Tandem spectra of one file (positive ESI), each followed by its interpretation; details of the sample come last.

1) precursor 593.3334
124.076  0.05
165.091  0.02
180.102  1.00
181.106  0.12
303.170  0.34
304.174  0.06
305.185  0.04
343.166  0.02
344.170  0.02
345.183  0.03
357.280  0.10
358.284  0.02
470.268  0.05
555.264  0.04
[M+H]+ of C33H44N4O6; best candidate, uncertain: Urobilinogen, CCC1=C(C)C(Cc2[nH]c(Cc3[nH]c(CC4NC(=O)C(C)=C4CC)c(C)c3CCC(=O)O)c(CCC(=O)O)c2C)NC1=O. Likely class: Tetrapyrroles and derivatives. tR 5.3 min.
Peak formulas, by exact mass: 124.076 = C7H10NO+; 180.102 = C10H14NO2+; 303.170 = C17H23N2O3+; 357.280 = C24H37O2+; 470.268 = C31H36NO3+ (C2H9N3O3 lost)
Ranked candidates for C33H44N4O6 [M+H]+: Urobilinogen, CCC1=C(C)C(Cc2[nH]c(Cc3[nH]c(CC4NC(=O)C(C)=C4CC)c(C)c3CCC(=O)O)c(CCC(=O)O)c2C)NC1=O, p=63%; CCC1=C(C)C(Cc2[nH]c(Cc3[nH]c(CC4NC(=O)C(CC)=C4C)c(C)c3CCC(=O)O)c(CCC(=O)O)c2C)NC1=O, p=6%; not listed, p=31%

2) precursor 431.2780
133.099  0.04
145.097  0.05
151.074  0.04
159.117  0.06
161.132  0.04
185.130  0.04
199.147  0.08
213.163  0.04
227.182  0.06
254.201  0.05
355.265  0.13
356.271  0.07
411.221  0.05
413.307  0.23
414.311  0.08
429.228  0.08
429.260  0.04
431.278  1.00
Ion formula probably C24H40NaO5+. tR 5.3 min.

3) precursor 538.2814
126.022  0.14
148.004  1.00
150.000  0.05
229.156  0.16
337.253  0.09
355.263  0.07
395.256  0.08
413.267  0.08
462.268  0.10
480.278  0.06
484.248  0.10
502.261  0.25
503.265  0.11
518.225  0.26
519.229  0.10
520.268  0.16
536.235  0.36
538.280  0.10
C26H45NNaO7S+; most likely C26H45NO7S as [M+Na]+. No structure assigned. Likely class: Steroids and steroid derivatives. tR 3.9 min.
Peak formulas, by exact mass: 126.022 = C2H8NO3S+; 229.156 = C14H22NaO+; 413.267 = C24H38NaO4+ (C2H7NO3S lost); 462.268 = C26H40NO4S+ (H5NaO3 lost); 480.278 = C26H42NO5S+ (H3NaO2 lost); 538.280 = C26H45NNaO7S+ precursor
Ranked candidates for C26H45NO7S [M+Na]+: taurohyocholic acid, CC(CCC(=O)NCCS(=O)(=O)O)C1CCC2C3C(O)C(O)C4CC(O)CCC4(C)C3CCC12C, p=30%; CC(CCC(=O)NCCS(=O)(=O)O)C1CCC2C3C(O)CC4CC(O)CCC4(C)C3C(O)CC12C, p=4%; CC(CCC(=O)NCCS(=O)(=O)O)C1CCC2C3CC(O)C4CC(O)CCC4(C)C3CC(O)C12C, p=4%; not listed, p=62%

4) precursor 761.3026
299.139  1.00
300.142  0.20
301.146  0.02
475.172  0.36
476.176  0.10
[M+H]+ of C39H44N4O12; a weak lead is Bilirubin glucuronide, C=CC1=C(C)C(=Cc2[nH]c(Cc3[nH]c(C=C4NC(=O)C(C)=C4C=C)c(C)c3CCC(=O)O)c(CCC(=O)OC3OC(C(=O)O)C(O)C(O)C3O)c2C)NC1=O or something close to it. Likely class: Tetrapyrroles and derivatives. tR 5.5 min.
Peak formulas, by exact mass: 299.139 = C17H19N2O3+; 475.172 = C23H27N2O9+
Ranked candidates for C39H44N4O12 [M+H]+: Bilirubin glucuronide, C=CC1=C(C)C(=Cc2[nH]c(Cc3[nH]c(C=C4NC(=O)C(C)=C4C=C)c(C)c3CCC(=O)O)c(CCC(=O)OC3OC(C(=O)O)C(O)C(O)C3O)c2C)NC1=O, p=23%; mono(glucosyluronic acid)bilirubin, C=CC1=C(C)C(=Cc2[nH]c(Cc3[nH]c(C=C4NC(=O)C(C)=C4C=C)c(C)c3CCC(=O)OC3OC(C(=O)O)C(O)C(O)C3O)c(CCC(=O)O)c2C)NC1=O, p=21%; C=CC1=C(C)C(=Cc2[nH]c(Cc3[nH]c(C=C4NC(=O)C(C)=C4C=C)c(C)c3CCC(=O)O)c(CCC(=O)OC3C(O)C(O)OC(C(=O)O)C3O)c2C)NC1=O, p=3%; C=CC1=C(C)C(=Cc2[nH]c(Cc3[nH]c(C=C4NC(=O)C(C)=C4C=C)c(C)c3CCC(=O)O)c(CCC(=O)OC3C(O)OC(C(=O)O)C(O)C3O)c2C)NC1=O, p=3%; not listed, p=50%

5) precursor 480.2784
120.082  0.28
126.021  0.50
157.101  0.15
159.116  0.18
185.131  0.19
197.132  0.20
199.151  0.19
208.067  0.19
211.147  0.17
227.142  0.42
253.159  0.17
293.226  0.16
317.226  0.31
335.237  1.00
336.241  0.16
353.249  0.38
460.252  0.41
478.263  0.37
Composition C26H42NO5S+; not identified further. tR 4.0 min.

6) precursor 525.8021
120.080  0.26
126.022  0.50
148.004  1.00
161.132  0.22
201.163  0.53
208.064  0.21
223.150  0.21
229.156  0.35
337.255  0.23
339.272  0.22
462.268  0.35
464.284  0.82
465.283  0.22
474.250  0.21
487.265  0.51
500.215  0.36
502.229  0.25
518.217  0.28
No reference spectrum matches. Formula: undetermined. Low-mass fragments fit 161.132 C12H17+. tR 4.2 min.

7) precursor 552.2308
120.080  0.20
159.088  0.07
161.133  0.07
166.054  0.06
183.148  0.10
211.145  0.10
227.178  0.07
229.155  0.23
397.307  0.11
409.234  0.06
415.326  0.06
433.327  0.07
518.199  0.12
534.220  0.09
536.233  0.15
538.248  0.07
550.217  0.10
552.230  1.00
Ion formula probably C24H34N5O10+. This spectrum alone may not be enough to confirm it. tR 4.2 min.

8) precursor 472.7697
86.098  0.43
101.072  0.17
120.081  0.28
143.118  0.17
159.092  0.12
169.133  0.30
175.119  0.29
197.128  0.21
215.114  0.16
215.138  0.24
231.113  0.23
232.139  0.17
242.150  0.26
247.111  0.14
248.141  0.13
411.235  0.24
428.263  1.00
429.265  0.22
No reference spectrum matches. Formula: undetermined. Low-mass fragments fit 169.133 C9H17N2O+, 159.092 C10H11N2+, 143.118 C7H15N2O+. tR 3.6 min.

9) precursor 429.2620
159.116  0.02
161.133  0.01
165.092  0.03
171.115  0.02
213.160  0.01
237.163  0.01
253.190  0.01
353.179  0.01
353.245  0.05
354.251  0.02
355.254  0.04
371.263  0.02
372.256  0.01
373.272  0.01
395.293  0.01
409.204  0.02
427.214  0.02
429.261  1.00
Composition C24H38NaO5+; not identified further. tR 5.1 min.

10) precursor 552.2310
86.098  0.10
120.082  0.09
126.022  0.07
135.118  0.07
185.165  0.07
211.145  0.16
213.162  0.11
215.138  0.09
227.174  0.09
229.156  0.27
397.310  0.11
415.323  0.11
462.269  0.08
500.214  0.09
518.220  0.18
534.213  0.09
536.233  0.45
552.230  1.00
Ion formula probably C24H34N5O10+. This spectrum alone may not be enough to confirm it. tR 4.2 min.

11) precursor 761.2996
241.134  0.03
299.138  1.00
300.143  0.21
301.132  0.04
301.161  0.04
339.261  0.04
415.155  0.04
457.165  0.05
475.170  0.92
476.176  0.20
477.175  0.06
[M+H]+ of C39H44N4O12; a weak lead is Bilirubin glucuronide, C=CC1=C(C)C(=Cc2[nH]c(Cc3[nH]c(C=C4NC(=O)C(C)=C4C=C)c(C)c3CCC(=O)O)c(CCC(=O)OC3OC(C(=O)O)C(O)C(O)C3O)c2C)NC1=O or something close to it. Likely class: Tetrapyrroles and derivatives. tR 5.6 min.
Peak formulas, by exact mass: 299.138 = C17H19N2O3+; 457.165 = C28H25O6+; 475.170 = C23H27N2O9+
Ranked candidates for C39H44N4O12 [M+H]+: Bilirubin glucuronide, C=CC1=C(C)C(=Cc2[nH]c(Cc3[nH]c(C=C4NC(=O)C(C)=C4C=C)c(C)c3CCC(=O)O)c(CCC(=O)OC3OC(C(=O)O)C(O)C(O)C3O)c2C)NC1=O, p=23%; mono(glucosyluronic acid)bilirubin, C=CC1=C(C)C(=Cc2[nH]c(Cc3[nH]c(C=C4NC(=O)C(C)=C4C=C)c(C)c3CCC(=O)OC3OC(C(=O)O)C(O)C(O)C3O)c(CCC(=O)O)c2C)NC1=O, p=21%; C=CC1=C(C)C(=Cc2[nH]c(Cc3[nH]c(C=C4NC(=O)C(C)=C4C=C)c(C)c3CCC(=O)O)c(CCC(=O)OC3C(O)C(O)OC(C(=O)O)C3O)c2C)NC1=O, p=3%; C=CC1=C(C)C(=Cc2[nH]c(Cc3[nH]c(C=C4NC(=O)C(C)=C4C=C)c(C)c3CCC(=O)O)c(CCC(=O)OC3C(O)OC(C(=O)O)C(O)C3O)c2C)NC1=O, p=3%; not listed, p=50%

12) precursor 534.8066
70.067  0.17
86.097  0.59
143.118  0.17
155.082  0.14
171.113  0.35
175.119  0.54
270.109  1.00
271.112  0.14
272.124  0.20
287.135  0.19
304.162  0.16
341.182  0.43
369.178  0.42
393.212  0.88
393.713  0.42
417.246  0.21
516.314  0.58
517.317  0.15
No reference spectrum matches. Formula: undetermined. Low-mass fragments fit 171.113 C8H15N2O2+, 155.082 C7H11N2O2+, 143.118 C7H15N2O+. tR 3.7 min.

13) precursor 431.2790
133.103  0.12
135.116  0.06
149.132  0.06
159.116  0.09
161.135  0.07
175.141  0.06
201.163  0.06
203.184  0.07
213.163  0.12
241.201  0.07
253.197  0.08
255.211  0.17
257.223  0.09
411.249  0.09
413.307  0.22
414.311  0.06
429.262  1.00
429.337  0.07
Ion formula probably C26H39O5+. tR 5.0 min.

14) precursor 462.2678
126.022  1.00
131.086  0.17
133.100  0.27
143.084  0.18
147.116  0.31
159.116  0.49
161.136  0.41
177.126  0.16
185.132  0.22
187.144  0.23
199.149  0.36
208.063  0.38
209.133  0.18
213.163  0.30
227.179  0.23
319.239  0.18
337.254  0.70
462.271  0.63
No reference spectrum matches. Formula: undetermined. Low-mass fragments fit 131.086 C10H11+. tR 3.8 min.

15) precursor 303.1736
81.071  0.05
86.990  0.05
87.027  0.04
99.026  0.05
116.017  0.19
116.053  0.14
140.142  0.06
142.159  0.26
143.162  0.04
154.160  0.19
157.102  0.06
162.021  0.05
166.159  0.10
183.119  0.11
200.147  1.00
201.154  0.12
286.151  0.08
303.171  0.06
[M+H]+ of C14H26N2O3S; probably 2-[(2-octyl-1,3-thiazolidine-4-carbonyl)amino]acetic acid, CCCCCCCCC1NC(C(=O)NCC(=O)O)CS1 or a near isomer. Likely class: Carboxylic acids and derivatives. tR 5.1 min.
Peak formulas, by exact mass: 86.990 = C3H3OS+; 99.026 = C5H7S+; 116.017 = C4H6NOS+ (C10H21NO2 lost); 116.053 = C5H10NS+ (C9H17NO3 lost); 142.159 = C9H20N+ (C5H7NO3S lost); 154.160 = C10H20N+ (C4H7NO3S lost); 157.102 = C12H13+ (C2H14N2O3S lost); 166.159 = C11H20N+ (C3H7NO3S lost); 200.147 = C11H22NS+ (C3H5NO3 lost); 303.171 = C14H27N2O3S+ precursor
Ranked candidates for C14H26N2O3S [M+H]+: 2-[(2-octyl-1,3-thiazolidine-4-carbonyl)amino]acetic acid, CCCCCCCCC1NC(C(=O)NCC(=O)O)CS1, p=71%; not listed, p=29%

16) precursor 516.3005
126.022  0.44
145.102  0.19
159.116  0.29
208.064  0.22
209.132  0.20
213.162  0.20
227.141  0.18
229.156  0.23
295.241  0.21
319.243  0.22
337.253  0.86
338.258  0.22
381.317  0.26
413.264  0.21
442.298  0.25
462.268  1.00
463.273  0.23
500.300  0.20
[M+H]+ of C26H45NO7S; a weak lead is Taurocholic acid, CC(CCC(=O)NCCS(=O)(=O)O)C1CCC2C3C(O)CC4CC(O)CCC4(C)C3CC(O)C12C or something close to it. tR 4.6 min.

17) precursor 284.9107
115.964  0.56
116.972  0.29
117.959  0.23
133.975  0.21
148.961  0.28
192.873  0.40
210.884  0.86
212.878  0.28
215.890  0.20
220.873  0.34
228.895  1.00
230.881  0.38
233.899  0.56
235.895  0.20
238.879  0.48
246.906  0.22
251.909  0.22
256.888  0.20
Likely inorganic or metal-containing ion. tR 10.9 min.

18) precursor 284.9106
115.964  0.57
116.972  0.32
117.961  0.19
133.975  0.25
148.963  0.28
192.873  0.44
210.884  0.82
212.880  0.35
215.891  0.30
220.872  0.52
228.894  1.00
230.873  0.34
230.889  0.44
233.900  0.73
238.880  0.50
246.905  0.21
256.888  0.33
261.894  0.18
Likely inorganic or metal-containing ion. tR 10.4 min.

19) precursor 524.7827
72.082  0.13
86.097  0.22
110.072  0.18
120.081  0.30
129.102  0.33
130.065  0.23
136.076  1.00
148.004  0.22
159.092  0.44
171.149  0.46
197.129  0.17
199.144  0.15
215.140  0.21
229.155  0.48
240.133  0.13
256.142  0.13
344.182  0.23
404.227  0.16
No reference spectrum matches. Formula: undetermined. Low-mass fragments fit 159.092 C10H11N2+, 136.076 C8H10NO+, 130.065 C9H8N+. Possible markers: 159.092 (tryptophan immonium), 136.076 (tyrosine immonium), 130.065 (indole methylene). tR 3.6 min.

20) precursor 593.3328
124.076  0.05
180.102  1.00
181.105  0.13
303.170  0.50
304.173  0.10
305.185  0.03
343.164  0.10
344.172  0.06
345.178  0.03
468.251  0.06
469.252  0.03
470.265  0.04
[M+H]+ of C33H44N4O6; best candidate, uncertain: Urobilinogen, CCC1=C(C)C(Cc2[nH]c(Cc3[nH]c(CC4NC(=O)C(C)=C4CC)c(C)c3CCC(=O)O)c(CCC(=O)O)c2C)NC1=O. Likely class: Tetrapyrroles and derivatives. tR 5.4 min.
Peak formulas, by exact mass: 124.076 = C7H10NO+; 180.102 = C10H14NO2+; 303.170 = C17H23N2O3+; 343.164 = C19H23N2O4+
Ranked candidates for C33H44N4O6 [M+H]+: Urobilinogen, CCC1=C(C)C(Cc2[nH]c(Cc3[nH]c(CC4NC(=O)C(C)=C4CC)c(C)c3CCC(=O)O)c(CCC(=O)O)c2C)NC1=O, p=65%; CCC1=C(C)C(Cc2[nH]c(Cc3[nH]c(CC4NC(=O)C(CC)=C4C)c(C)c3CCC(=O)O)c(CCC(=O)O)c2C)NC1=O, p=6%; not listed, p=29%

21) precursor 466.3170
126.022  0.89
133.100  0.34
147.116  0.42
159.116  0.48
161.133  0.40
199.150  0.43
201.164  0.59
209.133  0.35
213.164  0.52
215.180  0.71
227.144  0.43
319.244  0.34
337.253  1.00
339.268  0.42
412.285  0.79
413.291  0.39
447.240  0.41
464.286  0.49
[M+H]+ of C26H43NO6: glycocholic acid, CC(CCC(=O)NCC(=O)O)C1CCC2C3C(O)CC4CC(O)CCC4(C)C3CC(O)C12C, or an isomer much like it. tR 4.8 min.

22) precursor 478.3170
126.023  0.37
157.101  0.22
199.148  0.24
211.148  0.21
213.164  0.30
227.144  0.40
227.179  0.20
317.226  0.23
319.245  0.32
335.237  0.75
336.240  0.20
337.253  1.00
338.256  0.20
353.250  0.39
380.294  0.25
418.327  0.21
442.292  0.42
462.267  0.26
[M+H-H2O]+ of C27H45NO7; probably Ser-CA, CC(CCC(=O)NC(CO)C(=O)O)C1CCC2C3C(O)CC4CC(O)CCC4(C)C3CC(O)C12C or a near isomer. Likely class: Steroids and steroid derivatives. tR 4.6 min.
Peak formulas, by exact mass: 157.101 = C12H13+; 199.148 = C15H19+; 211.148 = C16H19+; 213.164 = C16H21+; 227.144 = C16H19O+; 227.179 = C17H23+; 317.226 = C24H29+ (C3H15NO6 lost); 335.237 = C24H31O+ (C3H13NO5 lost); 337.253 = C24H33O+ (C3H11NO5 lost); 380.294 = C26H38NO+ (CH6O5 lost)

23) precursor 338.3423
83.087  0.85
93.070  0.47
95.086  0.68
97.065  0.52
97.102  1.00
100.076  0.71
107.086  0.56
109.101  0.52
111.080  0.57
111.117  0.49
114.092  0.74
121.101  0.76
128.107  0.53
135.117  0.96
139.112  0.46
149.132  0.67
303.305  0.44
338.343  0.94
C22H44NO+; most likely C22H43NO as [M+H]+. No structure assigned. Likely class: Fatty Acyls. tR 9.2 min.
Peak formulas, by exact mass: 83.087 = C6H11+; 93.070 = C7H9+; 95.086 = C7H11+; 97.065 = C6H9O+; 97.102 = C7H13+; 100.076 = C5H10NO+; 107.086 = C8H11+; 109.101 = C8H13+; 111.080 = C7H11O+; 111.117 = C8H15+; 114.092 = C6H12NO+; 121.101 = C9H13+; 128.107 = C7H14NO+; 135.117 = C10H15+; 139.112 = C9H15O+ (C13H29N lost); 149.132 = C11H17+ (C11H27NO lost); 303.305 = C22H39+ (H2O + NH3 lost); 338.343 = C22H44NO+ precursor

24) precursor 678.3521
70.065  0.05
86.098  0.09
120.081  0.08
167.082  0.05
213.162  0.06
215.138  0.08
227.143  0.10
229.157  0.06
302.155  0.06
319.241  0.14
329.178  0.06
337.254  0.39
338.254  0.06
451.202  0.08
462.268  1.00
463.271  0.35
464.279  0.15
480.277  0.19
Composition C32H56NO12S+; not identified further. tR 4.1 min.

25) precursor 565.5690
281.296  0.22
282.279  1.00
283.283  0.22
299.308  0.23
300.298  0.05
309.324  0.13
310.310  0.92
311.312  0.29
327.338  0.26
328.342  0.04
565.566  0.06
[M+H]+ of C36H72N2O2; probably N-[2-(hexadecanoylamino)ethyl]octadecanamide, CCCCCCCCCCCCCCCCCC(=O)NCCNC(=O)CCCCCCCCCCCCCCC or a near isomer. Likely class: Fatty Acyls. tR 9.5 min.
Peak formulas, by exact mass: 281.296 = C18H37N2+; 282.279 = C18H36NO+; 310.310 = C20H40NO+; 327.338 = C20H43N2O+; 565.566 = C36H73N2O2+ precursor
Ranked candidates for C36H72N2O2 [M+H]+: N-[2-(hexadecanoylamino)ethyl]octadecanamide, CCCCCCCCCCCCCCCCCC(=O)NCCNC(=O)CCCCCCCCCCCCCCC, p=73%; not listed, p=27%

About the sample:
Species: Mus musculus
Acquired on: impact
Study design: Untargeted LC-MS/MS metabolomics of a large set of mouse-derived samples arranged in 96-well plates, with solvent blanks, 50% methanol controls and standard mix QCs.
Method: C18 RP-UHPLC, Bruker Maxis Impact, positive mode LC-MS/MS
